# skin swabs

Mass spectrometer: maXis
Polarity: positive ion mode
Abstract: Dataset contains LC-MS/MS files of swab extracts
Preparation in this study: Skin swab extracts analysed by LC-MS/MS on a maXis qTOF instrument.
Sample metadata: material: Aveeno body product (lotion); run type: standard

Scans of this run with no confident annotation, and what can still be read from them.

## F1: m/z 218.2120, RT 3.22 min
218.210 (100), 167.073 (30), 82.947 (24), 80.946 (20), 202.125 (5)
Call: Tentative composition C12H28NO2+.

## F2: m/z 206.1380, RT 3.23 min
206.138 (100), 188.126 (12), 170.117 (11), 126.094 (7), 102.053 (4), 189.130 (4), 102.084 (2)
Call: [M+H]+ of C9H19NO4; a weak lead is Dexpanthenol, CC(C)(CO)C(O)C(=O)NCCCO or something close to it. This scan alone may not settle the call.
Chance of each structure for C9H19NO4 [M+H]+: Dexpanthenol, CC(C)(CO)C(O)C(=O)NCCCO (45%); CC(NCCCCCC(=O)O)C(O)O (13%); CCCC(O)C1NC(CO)C(O)C1O (5%); none of these (37%)
Peaks: 170.117 C9H16NO2+ (2 H2O lost); 188.126 C9H18NO3+ (H2O lost); 206.138 precursor

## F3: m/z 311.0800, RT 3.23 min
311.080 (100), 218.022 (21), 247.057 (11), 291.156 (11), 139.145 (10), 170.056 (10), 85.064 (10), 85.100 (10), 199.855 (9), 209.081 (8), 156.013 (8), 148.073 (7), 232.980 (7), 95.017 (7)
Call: [M+H]+ of C12H14N4O4S; a weak lead is Sulfadimethoxine, COc1cc(NS(=O)(=O)c2ccc(N)cc2)nc(OC)n1 or something close to it.
Chance of each structure for C12H14N4O4S [M+H]+: Sulfadimethoxine, COc1cc(NS(=O)(=O)c2ccc(N)cc2)nc(OC)n1 (43%); Sulfadoxine, COc1ncnc(NS(=O)(=O)c2ccc(N)cc2)c1OC (5%); none of these (52%)
Peaks: 85.064 C5H9O+; 95.017 C2H7O2S+; 170.056 C6H8N3O3+; 218.022 C6H8N3O4S+ (C6H7N lost); 311.080 precursor

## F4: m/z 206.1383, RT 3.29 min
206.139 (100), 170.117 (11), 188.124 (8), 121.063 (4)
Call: [M+H]+ of C9H19NO4; a weak lead is Dexpanthenol, CC(C)(CO)C(O)C(=O)NCCCO or something close to it.
Chance of each structure for C9H19NO4 [M+H]+: Dexpanthenol, CC(C)(CO)C(O)C(=O)NCCCO (49%); 2-(hydroxymethyl)-6-propylpiperidine-3,4,5-triol, CCCC1NC(CO)C(O)C(O)C1O (6%); none of these (45%)
Peaks: 121.063 C8H9O+ (CH11NO3 lost); 170.117 C9H16NO2+ (2 H2O lost); 206.139 precursor

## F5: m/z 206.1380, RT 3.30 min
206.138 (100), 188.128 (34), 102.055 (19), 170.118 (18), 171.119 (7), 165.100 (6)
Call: Likely Dexpanthenol, CC(C)(CO)C(O)C(=O)NCCCO or a close isomer (C9H19NO4, [M+H]+).
Chance of each structure for C9H19NO4 [M+H]+: Dexpanthenol, CC(C)(CO)C(O)C(=O)NCCCO (49%); none of these (51%)
Peaks: 102.055 C4H8NO2+; 170.118 C9H16NO2+ (2 H2O lost); 188.128 C9H18NO3+ (H2O lost); 206.138 precursor

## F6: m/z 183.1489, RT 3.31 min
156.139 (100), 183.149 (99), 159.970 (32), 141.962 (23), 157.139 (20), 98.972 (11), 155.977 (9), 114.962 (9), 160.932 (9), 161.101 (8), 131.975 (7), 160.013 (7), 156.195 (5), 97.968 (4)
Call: C10H19N2O+; most likely C10H18N2O as [M+H]+. No structure assigned. This scan alone may not settle the call.
Peaks: 156.139 C9H18NO+ (HCN lost); 183.149 precursor

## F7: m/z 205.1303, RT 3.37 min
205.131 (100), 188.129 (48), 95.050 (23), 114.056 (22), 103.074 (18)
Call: C10H18N2NaO+; most likely C10H18N2O as [M+Na]+. No structure assigned. Another ion of the same compound would help confirm this.
Peaks: 95.050 C6H7O+; 205.131 precursor

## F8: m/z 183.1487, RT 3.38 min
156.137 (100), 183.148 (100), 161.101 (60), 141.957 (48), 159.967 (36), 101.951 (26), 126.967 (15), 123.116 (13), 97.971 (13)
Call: C10H19N2O+; most likely C10H18N2O as [M+H]+. No structure assigned.

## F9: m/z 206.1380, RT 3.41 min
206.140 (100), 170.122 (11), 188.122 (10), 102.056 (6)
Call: The ion is C9H20NO4+. This scan alone may not settle the call.

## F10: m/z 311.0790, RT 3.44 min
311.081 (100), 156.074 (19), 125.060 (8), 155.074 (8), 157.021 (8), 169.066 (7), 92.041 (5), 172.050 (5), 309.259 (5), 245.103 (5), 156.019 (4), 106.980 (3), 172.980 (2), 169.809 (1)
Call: Tentative composition C12H15N4O4S+.
Peaks: 106.980 C2H3O3S+; 125.060 C7H9O2+; 172.050 C9H6N3O+; 245.103 C12H13N4O2+ (H2O2S lost); 311.081 precursor

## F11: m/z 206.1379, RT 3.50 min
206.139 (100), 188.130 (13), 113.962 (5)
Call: [M+H]+ of C9H19NO4; best candidate, uncertain: Dexpanthenol, CC(C)(CO)C(O)C(=O)NCCCO. This scan alone may not settle the call.
Chance of each structure for C9H19NO4 [M+H]+: Dexpanthenol, CC(C)(CO)C(O)C(=O)NCCCO (70%); 2,4-dihydroxy-N-(3-hydroxypropyl)-2,3-dimethylbutanamide, CC(CO)C(C)(O)C(=O)NCCCO (4%); CC(O)CNC(=O)C(O)C(C)(C)CO (in silico) (3%); none of these (23%)
Peaks: 188.130 C9H18NO3+ (H2O lost); 206.139 precursor

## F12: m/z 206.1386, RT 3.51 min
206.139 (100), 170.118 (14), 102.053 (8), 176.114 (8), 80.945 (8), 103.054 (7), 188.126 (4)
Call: [M+H]+ of C9H19NO4; best candidate, uncertain: Dexpanthenol, CC(C)(CO)C(O)C(=O)NCCCO.
Chance of each structure for C9H19NO4 [M+H]+: Dexpanthenol, CC(C)(CO)C(O)C(=O)NCCCO (61%); none of these (39%)
Peaks: 102.053 C4H8NO2+; 103.054 C8H7+; 170.118 C9H16NO2+ (2 H2O lost); 188.126 C9H18NO3+ (H2O lost); 206.139 precursor

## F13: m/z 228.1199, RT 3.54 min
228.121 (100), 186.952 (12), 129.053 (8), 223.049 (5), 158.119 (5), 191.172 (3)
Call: The ion is C9H19NNaO4+. Another ion of the same compound would help confirm this.

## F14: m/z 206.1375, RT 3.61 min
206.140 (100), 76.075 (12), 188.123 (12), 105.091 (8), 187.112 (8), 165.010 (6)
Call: [M+H]+ of C9H19NO4; best candidate, uncertain: Dexpanthenol, CC(C)(CO)C(O)C(=O)NCCCO.

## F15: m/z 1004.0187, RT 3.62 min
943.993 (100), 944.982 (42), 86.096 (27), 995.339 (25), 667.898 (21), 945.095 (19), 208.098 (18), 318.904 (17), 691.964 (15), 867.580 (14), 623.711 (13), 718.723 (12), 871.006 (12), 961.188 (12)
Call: Neutral losses: C2H4O2 to 943.993. By mass alone: 86.096 C5H12N+.

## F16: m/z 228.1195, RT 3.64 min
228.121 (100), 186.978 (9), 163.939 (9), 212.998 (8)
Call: Tentative composition C9H19NNaO4+. Another ion of the same compound would help confirm this.

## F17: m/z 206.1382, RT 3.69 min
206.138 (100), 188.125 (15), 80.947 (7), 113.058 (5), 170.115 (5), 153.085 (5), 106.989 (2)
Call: The ion is C9H20NO4+. This scan alone may not settle the call.

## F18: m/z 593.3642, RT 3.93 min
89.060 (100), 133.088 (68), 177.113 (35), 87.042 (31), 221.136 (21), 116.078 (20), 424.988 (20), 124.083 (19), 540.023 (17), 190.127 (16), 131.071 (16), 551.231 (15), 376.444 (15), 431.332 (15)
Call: Tentative composition C26H55O14+. The selected precursor is its M+2 isotope peak.

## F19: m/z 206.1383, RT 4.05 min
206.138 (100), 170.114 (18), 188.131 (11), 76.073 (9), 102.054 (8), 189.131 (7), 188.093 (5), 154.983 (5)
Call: The ion is C9H20NO4+. This scan alone may not settle the call.

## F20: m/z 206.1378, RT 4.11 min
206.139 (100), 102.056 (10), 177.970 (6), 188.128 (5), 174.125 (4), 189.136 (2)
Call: Tentative composition C9H20NO4+.
Chance of each structure for C9H19NO4 [M+H]+: Dexpanthenol, CC(C)(CO)C(O)C(=O)NCCCO (43%); none of these (57%)
Peaks: 102.056 C4H8NO2+; 188.128 C9H18NO3+ (H2O lost); 206.139 precursor

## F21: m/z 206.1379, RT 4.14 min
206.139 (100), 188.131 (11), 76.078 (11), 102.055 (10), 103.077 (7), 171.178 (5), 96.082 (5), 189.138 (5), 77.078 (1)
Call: The ion is C9H20NO4+. This scan alone may not settle the call.

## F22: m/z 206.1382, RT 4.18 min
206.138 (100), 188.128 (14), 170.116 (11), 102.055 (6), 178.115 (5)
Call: [M+H]+ of C9H19NO4; best candidate, uncertain: Dexpanthenol, CC(C)(CO)C(O)C(=O)NCCCO.
Chance of each structure for C9H19NO4 [M+H]+: Dexpanthenol, CC(C)(CO)C(O)C(=O)NCCCO (51%); none of these (49%)
Peaks: 102.055 C4H8NO2+; 170.116 C9H16NO2+ (2 H2O lost); 188.128 C9H18NO3+ (H2O lost); 206.138 precursor

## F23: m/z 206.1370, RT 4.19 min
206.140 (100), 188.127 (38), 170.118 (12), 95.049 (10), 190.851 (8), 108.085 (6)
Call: C9H20NO4+; most likely C9H19NO4 as [M+H]+. No structure assigned.
Chance of each structure for C9H19NO4 [M+H]+: Dexpanthenol, CC(C)(CO)C(O)C(=O)NCCCO (42%); 2-(hydroxymethyl)-6-propylpiperidine-3,4,5-triol, CCCC1NC(CO)C(O)C(O)C1O (5%); none of these (53%)
Peaks: 95.049 C6H7O+; 170.118 C9H16NO2+ (2 H2O lost); 188.127 C9H18NO3+ (H2O lost); 206.140 precursor

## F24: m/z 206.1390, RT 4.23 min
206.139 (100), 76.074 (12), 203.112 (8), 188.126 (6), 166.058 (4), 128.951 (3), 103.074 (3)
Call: The ion is C9H20NO4+.

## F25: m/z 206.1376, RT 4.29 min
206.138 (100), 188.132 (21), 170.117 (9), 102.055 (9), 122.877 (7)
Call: The ion is C9H20NO4+.

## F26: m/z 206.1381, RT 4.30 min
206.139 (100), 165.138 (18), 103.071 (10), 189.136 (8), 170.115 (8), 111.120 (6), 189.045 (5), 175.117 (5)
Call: The ion is C9H20NO4+. This scan alone may not settle the call.

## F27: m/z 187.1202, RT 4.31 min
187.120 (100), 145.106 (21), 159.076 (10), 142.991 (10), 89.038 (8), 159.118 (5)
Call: The ion is C10H16N2Na+. Another ion of the same compound would help confirm this.

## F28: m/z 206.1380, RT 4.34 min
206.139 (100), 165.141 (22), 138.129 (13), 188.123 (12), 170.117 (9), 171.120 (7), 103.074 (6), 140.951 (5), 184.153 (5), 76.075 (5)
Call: Tentative composition C9H20NO4+.

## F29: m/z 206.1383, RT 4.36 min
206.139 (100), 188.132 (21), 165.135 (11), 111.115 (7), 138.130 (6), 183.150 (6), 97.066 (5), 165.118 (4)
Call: Tentative composition C9H20NO4+. This scan alone may not settle the call.
